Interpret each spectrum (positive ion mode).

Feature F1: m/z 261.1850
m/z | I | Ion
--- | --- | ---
57.070 | 1 | C4H9+
133.101 | 1 | C10H13+
159.117 | 1 | C12H15+
161.096 | 1 | C11H13O+
163.112 | 1 | C11H15O+ loss of C6H10O
177.091 | 1 | C11H13O2+ loss of C6H12
187.110 | 2 | C13H15O+ loss of C4H10O
187.148 | 1 | C14H19+ loss of C3H6O2
201.127 | 2 | C14H17O+ loss of C3H8O
201.164 | 1 | C15H21+ loss of C2H4O2
205.121 | 5 | C13H17O2+ loss of C4H8
215.180 | 1 | C16H23+ loss of CH2O2
219.138 | 2 | 
219.174 | 3 | C15H23O+ loss of C2H2O
233.132 | 1 | 
243.138 | 1 | 
243.174 | 2 | C17H23O+ loss of H2O
243.211 | 1 | 
261.186 | 100 | C17H25O2+ precursor
Assignment: C17H25O2+; most likely C17H24O2 as [M+H]+. No structure assigned. Estimated probability 0.74. RT 10.0 min.

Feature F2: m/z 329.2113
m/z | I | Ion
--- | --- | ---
57.070 | 2 | 
71.085 | 6 | C5H11+
85.101 | 5 | C6H13+
98.983 | 2 | 
187.111 | 75 | C13H15O+
199.112 | 3 | 
203.046 | 100 | 
213.127 | 5 | C15H17O+
217.085 | 2 | 
227.142 | 6 | C16H19O+
227.178 | 2 | 
237.126 | 1 | 
251.178 | 2 | 
255.173 | 1 | 
268.263 | 2 | 
269.189 | 20 | C19H25O+ loss of C2H4O2
273.147 | 23 | C17H21O3+ loss of C4H8
283.204 | 2 | 
297.183 | 5 | C20H25O2+ loss of CH4O
311.199 | 3 | 
311.235 | 3 | 
329.209 | 66 | C21H29O3+ precursor
Assignment: Best ion formula, uncertain: C21H29O3+. A better scan would help confirm this. Estimated probability 0.84. RT 10.0 min.
Possible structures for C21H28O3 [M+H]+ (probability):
  CCCCCc1cc(O)c2c(c1)OC(C)(C)C1=C2CC(C)CC1=O (0.21)
  CCCCCc1cc(O)c2c(c1)OC(C)(C)C1=C2C(=O)C(C)CC1 (0.04)
  none of these (0.75)

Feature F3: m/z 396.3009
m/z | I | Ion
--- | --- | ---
67.092 | 3 | 
85.101 | 26 | C6H13+
102.127 | 3 | C6H16N+
109.012 | 3 | 
109.101 | 3 | C8H13+
127.126 | 3 | 
148.890 | 3 | 
171.118 | 4 | 
183.092 | 6 | C12H11N2+
184.099 | 27 | C12H12N2+•
185.107 | 22 | C12H13N2+
191.179 | 3 | C14H23+
211.086 | 52 | C13H11N2O+
269.201 | 30 | C18H25N2+
312.205 | 17 | 
364.195 | 4 | 
364.232 | 5 | 
378.243 | 11 | 
378.286 | 15 | 
383.999 | 11 | 
385.001 | 7 | 
396.298 | 100 | C25H38N3O+ precursor
Assignment: C25H38N3O+; most likely C25H37N3O as [M+H]+. No structure assigned. Estimated probability 0.76. RT 10.3 min.

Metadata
Source given for the study: environmental samples
Mass spectrometer: LTQ Orbitrap Elite
Sample: setting: surf zone; method: LC-MS/MS positive mode, LTQ Orbitrap Elite; material: seawater or river water; extract: PPL solid-phase extraction; latitude and longitude as deposited: 32.87 N, 117.26 W
Dataset: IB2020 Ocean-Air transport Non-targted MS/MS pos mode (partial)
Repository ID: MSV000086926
